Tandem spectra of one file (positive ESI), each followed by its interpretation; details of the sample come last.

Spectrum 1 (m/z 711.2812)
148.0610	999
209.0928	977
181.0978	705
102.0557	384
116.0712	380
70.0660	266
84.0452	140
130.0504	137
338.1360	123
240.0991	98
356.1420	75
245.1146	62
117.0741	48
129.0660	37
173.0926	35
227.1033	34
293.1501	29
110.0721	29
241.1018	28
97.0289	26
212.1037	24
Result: By mass alone: 148.0610 C5H10NO4+, 130.0504 C5H8NO3+, 116.0712 C5H10NO2+, 102.0557 C4H8NO2+, 84.0452 C4H6NO+, 70.0660 C4H8N+. Commonly read as 70.0660 (proline immonium), though other structures fit. No formula scored well. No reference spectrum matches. RT 5.7 min.

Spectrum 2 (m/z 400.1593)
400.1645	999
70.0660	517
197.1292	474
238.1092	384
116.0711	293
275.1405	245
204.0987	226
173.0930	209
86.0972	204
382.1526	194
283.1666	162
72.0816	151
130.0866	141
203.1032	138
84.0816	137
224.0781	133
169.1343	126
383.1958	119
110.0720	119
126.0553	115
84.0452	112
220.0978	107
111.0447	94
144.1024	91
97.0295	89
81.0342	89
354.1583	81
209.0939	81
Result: Losses from the precursor: C6H12O6 to 220.0978. By mass alone: 173.0930 C7H13N2O3+, 169.1343 C9H17N2O+, 144.1024 C7H14NO2+, 130.0866 C6H12NO2+, 126.0553 C6H8NO2+, 116.0711 C5H10NO2+, 111.0447 C6H7O2+, 110.0720 C5H8N3+, 86.0972 C5H12N+, 84.0816 C5H10N+, 84.0452 C4H6NO+, 81.0342 C5H5O+, 72.0816 C4H10N+, 70.0660 C4H8N+. Commonly read as 110.0720 (histidine immonium), 86.0972 (leucine or isoleucine immonium), 84.0816 (lysine or pipecolate immonium), though other structures fit. No formula scored well. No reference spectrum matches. RT 5.7 min.

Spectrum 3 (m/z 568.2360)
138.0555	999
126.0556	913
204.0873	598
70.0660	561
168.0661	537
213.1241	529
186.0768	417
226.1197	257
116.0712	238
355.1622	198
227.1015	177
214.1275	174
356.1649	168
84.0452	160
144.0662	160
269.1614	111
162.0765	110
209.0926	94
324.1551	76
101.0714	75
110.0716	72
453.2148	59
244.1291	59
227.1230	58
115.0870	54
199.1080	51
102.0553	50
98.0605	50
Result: Ion C22H38N3O14+, likely [M+H]+ of C22H37N3O14; structure open. (p = 0.82). RT 5.7 min.
Peaks:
- 70.0660: C4H8N+
- 84.0452: C4H6NO+
- 98.0605: C5H8NO+
- 101.0714: C4H9N2O+
- 102.0553: C4H8NO2+
- 110.0716: C5H8N3+
- 115.0870: C5H11N2O+
- 116.0712: C5H10NO2+
- 126.0556: C6H8NO2+
- 138.0555: C7H8NO2+
- 144.0662: C6H10NO3+
- 162.0765: C6H12NO4+
- 168.0661: C8H10NO3+
- 186.0768: C8H12NO4+
- 199.1080: C9H15N2O3+
- 204.0873: C8H14NO5+
- 209.0926: C10H13N2O3+
- 213.1241: C10H17N2O3+
- 226.1197: C10H16N3O3+
- 269.1614: C11H25O7+
- 355.1622: C14H27O10+

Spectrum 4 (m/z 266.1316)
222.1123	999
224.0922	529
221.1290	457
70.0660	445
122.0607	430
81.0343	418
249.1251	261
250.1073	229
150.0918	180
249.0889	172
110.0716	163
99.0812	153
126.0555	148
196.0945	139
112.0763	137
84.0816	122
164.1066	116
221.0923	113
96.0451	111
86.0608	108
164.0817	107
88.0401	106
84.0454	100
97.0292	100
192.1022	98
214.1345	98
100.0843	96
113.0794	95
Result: By mass alone: 150.0918 C9H12NO+, 122.0607 C7H8NO+, 112.0763 C6H10NO+, 110.0716 C5H8N3+, 99.0812 C6H11O+, 96.0451 C5H6NO+, 86.0608 C4H8NO+, 84.0816 C5H10N+, 84.0454 C4H6NO+, 81.0343 C5H5O+, 70.0660 C4H8N+. Commonly read as 110.0716 (histidine immonium), 70.0660 (proline immonium), though other structures fit. No formula scored well. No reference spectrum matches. RT 5.7 min.

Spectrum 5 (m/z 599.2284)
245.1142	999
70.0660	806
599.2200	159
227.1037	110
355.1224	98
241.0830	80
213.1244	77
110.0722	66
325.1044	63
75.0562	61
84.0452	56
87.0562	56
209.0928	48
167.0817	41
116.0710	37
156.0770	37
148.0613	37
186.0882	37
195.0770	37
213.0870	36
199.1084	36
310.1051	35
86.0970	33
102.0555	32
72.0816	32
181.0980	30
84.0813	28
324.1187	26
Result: By mass alone: 110.0722 C5H8N3+, 87.0562 C3H7N2O+, 84.0452 C4H6NO+, 75.0562 C2H7N2O+, 70.0660 C4H8N+. Commonly read as 70.0660 (proline immonium), though other structures fit. Formula candidates: C36H31N4O5+ 0.08. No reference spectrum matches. RT 5.7 min.

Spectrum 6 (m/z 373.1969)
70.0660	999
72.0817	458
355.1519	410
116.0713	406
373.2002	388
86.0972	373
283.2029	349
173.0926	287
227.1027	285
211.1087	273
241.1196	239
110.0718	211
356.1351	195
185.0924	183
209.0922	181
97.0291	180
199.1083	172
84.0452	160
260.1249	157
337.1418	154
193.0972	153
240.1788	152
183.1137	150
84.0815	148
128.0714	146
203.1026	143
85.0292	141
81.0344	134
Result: Tentative composition C17H29N2O7+. Another ion of the same compound would help confirm this. (p = 0.62). RT 5.7 min.
Peaks:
- 70.0660: C4H8N+
- 72.0817: C4H10N+
- 81.0344: C5H5O+
- 84.0452: C4H6NO+
- 84.0815: C5H10N+
- 85.0292: C4H5O2+
- 86.0972: C5H12N+
- 97.0291: C5H5O2+
- 116.0713: C5H10NO2+
- 128.0714: C6H10NO2+
- 173.0926: C7H13N2O3+
- 183.1137: C9H15N2O2+ (C8H14O5 lost)
- 185.0924: C8H13N2O3+ (C9H16O4 lost)
- 193.0972: C10H13N2O2+ (C7H16O5 lost)
- 199.1083: C9H15N2O3+ (C8H14O4 lost)
- 203.1026: C8H15N2O4+ (C9H14O3 lost)
- 209.0922: C10H13N2O3+ (C7H16O4 lost)
- 211.1087: C10H15N2O3+ (C7H14O4 lost)
- 227.1027: C10H15N2O4+ (C7H14O3 lost)
- 241.1196: C11H17N2O4+ (C6H12O3 lost)
- 283.2029: C15H27N2O3+ (C2H2O4 lost)
- 373.2002: C17H29N2O7+ (precursor)

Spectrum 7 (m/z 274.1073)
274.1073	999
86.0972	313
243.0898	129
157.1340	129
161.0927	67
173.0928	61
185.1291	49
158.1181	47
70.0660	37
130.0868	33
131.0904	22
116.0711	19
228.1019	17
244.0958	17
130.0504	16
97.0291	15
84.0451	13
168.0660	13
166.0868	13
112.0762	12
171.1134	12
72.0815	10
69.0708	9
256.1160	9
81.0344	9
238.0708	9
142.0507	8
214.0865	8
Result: Tentative composition C15H16NO4+. Another ion of the same compound would help confirm this. RT 5.7 min.

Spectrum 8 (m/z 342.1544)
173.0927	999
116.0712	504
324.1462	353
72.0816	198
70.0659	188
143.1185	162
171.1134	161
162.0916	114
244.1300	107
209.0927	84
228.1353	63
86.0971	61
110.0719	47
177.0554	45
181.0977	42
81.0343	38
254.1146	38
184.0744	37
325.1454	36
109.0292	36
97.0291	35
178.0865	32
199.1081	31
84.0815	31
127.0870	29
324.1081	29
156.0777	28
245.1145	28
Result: Losses from the precursor: H2O to 324.1462, C6H12O6 to 162.0916. By mass alone: 173.0927 C7H13N2O3+, 171.1134 C8H15N2O2+, 143.1185 C7H15N2O+, 116.0712 C5H10NO2+, 86.0971 C5H12N+, 72.0816 C4H10N+, 70.0659 C4H8N+. Commonly read as 70.0659 (proline immonium), though other structures fit. No formula scored well. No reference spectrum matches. RT 5.7 min.

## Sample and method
Source given for the study: cereal vinegar sediment (food)
Acquired on: Q Exactive HF-X
Study design: Untargeted LC-MS/MS profiling of the metabolite composition of cereal vinegar sediment, a precipitate from traditional grain vinegar. Runs are replicate extracts of the same sediment in positive mode; the hepatoprotective mouse study is not part of these runs.
Preparation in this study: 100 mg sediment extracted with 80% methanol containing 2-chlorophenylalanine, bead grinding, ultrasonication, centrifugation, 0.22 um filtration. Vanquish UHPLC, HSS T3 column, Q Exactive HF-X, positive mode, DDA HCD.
Sample: extract: 80% methanol; method: positive mode, HSS T3, Q Exactive HF-X; material: cereal vinegar sediment
Project: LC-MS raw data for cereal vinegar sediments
Tags: cereal vinegar sediment, LC-MS
